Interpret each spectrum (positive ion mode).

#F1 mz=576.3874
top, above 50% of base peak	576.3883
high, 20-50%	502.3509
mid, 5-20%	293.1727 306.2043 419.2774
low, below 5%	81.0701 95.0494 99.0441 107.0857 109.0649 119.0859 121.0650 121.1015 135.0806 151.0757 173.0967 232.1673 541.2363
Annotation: Ion C31H55NNaO7+, likely [M+Na]+ of C31H55NO7; structure open. Eluted at 475 s.

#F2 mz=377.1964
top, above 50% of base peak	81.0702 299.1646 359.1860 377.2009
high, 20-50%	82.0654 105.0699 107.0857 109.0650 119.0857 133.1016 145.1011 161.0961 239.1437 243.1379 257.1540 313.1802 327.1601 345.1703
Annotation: Neutral losses: H2O to 359.1860, CH4O to 345.1703, CH2O2 + H2O to 313.1802. Fragments with one fitting formula: 145.1011 C11H13+, 133.1016 C10H13+, 109.0650 C7H9O+, 82.0654 C5H8N+, 81.0702 C6H9+. Eluted at 478 s.

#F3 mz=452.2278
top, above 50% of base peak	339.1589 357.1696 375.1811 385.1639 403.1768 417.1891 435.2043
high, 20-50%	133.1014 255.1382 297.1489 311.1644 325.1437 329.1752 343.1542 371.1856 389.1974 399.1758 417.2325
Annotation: Ion C23H34NO8+, likely [M+NH4]+ of C23H30O8; structure open. Eluted at 468 s.

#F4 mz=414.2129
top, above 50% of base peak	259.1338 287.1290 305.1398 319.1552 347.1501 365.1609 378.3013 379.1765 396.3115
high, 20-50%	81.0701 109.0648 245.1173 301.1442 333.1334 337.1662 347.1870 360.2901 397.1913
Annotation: Neutral losses: H2O + NH3 to 379.1765. Fragment formulas: 379.1765 C20H27O7+, 365.1609 C19H25O7+, 347.1501 C19H23O6+. Ion C20H32NO8+, likely [M+NH4]+ of C20H28O8; structure open. Eluted at 482 s.

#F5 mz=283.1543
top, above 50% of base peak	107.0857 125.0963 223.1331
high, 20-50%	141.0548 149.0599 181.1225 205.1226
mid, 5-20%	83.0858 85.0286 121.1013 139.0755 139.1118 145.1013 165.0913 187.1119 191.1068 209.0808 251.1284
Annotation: Neutral losses: C2H4O2 to 223.1331. Ion C15H23O5+, likely [M+H]+ of C15H22O5; structure open. Eluted at 471 s.

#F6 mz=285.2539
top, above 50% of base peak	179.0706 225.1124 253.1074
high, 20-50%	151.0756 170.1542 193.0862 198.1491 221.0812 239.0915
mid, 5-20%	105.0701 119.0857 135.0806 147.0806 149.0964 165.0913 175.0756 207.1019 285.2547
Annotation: Ion formula probably C16H33N2O2+. This spectrum alone may not be enough to confirm it. Some main peaks are unassigned, so the spectrum may be mixed. Eluted at 481 s.

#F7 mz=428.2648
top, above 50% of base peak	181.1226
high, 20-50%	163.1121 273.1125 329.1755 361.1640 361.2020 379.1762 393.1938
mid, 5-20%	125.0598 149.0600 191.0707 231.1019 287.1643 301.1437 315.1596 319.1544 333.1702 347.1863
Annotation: Peaks explained: 361.2020 C21H29O5+, 333.1702 C19H25O5+, 329.1755 C20H25O4+, 231.1019 C14H15O3+, 181.1226 C11H17O2+, 163.1121 C11H15O+. Ion formula probably C22H38NO7+. Eluted at 485 s.

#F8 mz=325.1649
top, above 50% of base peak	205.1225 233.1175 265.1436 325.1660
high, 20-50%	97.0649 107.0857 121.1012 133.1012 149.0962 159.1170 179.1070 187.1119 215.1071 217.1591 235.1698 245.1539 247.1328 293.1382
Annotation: Neutral losses: CH4O to 293.1382, C2H4O2 to 265.1436, C6H10O4 to 179.1070. Assigned ions: 265.1436 C15H21O4+, 233.1175 C14H17O3+. Ion C17H25O6+, likely [M+H]+ of C17H24O6; structure open. Eluted at 471 s.

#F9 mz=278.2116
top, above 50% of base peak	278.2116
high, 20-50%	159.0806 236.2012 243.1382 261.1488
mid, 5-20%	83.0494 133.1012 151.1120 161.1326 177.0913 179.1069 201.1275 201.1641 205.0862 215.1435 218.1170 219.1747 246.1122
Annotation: Neutral losses: C2H2O to 236.2012. Ion C17H28NO2+, likely [M+H]+ of C17H27NO2; structure open. Eluted at 475 s.

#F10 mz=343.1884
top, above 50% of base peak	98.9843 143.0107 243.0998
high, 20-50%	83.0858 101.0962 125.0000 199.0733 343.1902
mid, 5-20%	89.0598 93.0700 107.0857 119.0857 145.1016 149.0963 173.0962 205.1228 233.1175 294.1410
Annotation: [M+H]+ of C14H31O7P; best candidate, uncertain: bis(2-butoxyethyl) 2-hydroxyethyl phosphate, CCCCOCCOP(=O)(OCCO)OCCOCCCC. Eluted at 484 s.
Ranked candidates for C14H31O7P [M+H]+: bis(2-butoxyethyl) 2-hydroxyethyl phosphate, CCCCOCCOP(=O)(OCCO)OCCOCCCC, p=56%; CCCCOCCOCCOP(=O)(O)OCCOCCCC (in silico), p=5%; none of these, p=39%

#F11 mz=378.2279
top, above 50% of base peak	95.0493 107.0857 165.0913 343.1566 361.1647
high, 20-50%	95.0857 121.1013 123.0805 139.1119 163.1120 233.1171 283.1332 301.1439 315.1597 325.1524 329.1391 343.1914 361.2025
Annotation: Neutral losses: NH3 to 361.2025, H2O + NH3 to 343.1914. Ion C21H32NO5+, likely [M+NH4]+ of C21H28O5; structure open. Eluted at 485 s.

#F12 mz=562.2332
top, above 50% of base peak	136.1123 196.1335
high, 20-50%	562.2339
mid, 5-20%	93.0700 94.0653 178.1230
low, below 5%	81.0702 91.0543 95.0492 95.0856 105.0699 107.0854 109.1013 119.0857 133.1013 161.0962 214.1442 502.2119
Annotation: Fragments with one fitting formula: 136.1123 C9H14N+, 94.0653 C6H8N+, 93.0700 C7H9+. Formula candidates: C21H40NO16+ (score 0.15, explains 96%). Eluted at 467 s.

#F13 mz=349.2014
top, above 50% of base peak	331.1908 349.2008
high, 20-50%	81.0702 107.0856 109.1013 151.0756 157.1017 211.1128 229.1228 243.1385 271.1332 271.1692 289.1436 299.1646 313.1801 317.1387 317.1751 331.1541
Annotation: Neutral losses: H2O to 331.1908, CH4O to 317.1751, 2 H2O to 313.1801. Peaks explained: 331.1908 C20H27O4+, 289.1436 C17H21O4+, 271.1332 C17H19O3+, 151.0756 C9H11O2+. Ion C20H29O5+, likely [M+H]+ of C20H28O5; structure open. Eluted at 485 s.

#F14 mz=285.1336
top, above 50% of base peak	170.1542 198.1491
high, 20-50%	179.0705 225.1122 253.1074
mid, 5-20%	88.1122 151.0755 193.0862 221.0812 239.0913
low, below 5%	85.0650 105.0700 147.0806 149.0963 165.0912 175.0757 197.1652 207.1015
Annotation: Neutral losses: CH4O to 253.1074, C2H4O2 to 225.1122. Peaks explained: 225.1122 C12H17O4+, 179.0705 C10H11O3+. Ion C14H21O6+, likely [M+H]+ of C14H20O6; structure open. Some main peaks are unassigned, so the spectrum may be mixed. Eluted at 480 s.

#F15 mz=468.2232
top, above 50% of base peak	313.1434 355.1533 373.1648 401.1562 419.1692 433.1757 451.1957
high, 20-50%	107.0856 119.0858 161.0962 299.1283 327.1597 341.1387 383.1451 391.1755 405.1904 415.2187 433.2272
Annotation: Neutral losses: NH3 to 451.1957. Ion C23H34NO9+, likely [M+NH4]+ of C23H30O9; structure open. Eluted at 472 s.

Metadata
Source given for the study: Ocean Environmental Samples
Instrument: Q Exactive
Run details: setting: ocean, CCE P2107 cruise; method: Q Exactive
Study: 220420 CCEP2107JA EnvMetabOrbi
MassIVE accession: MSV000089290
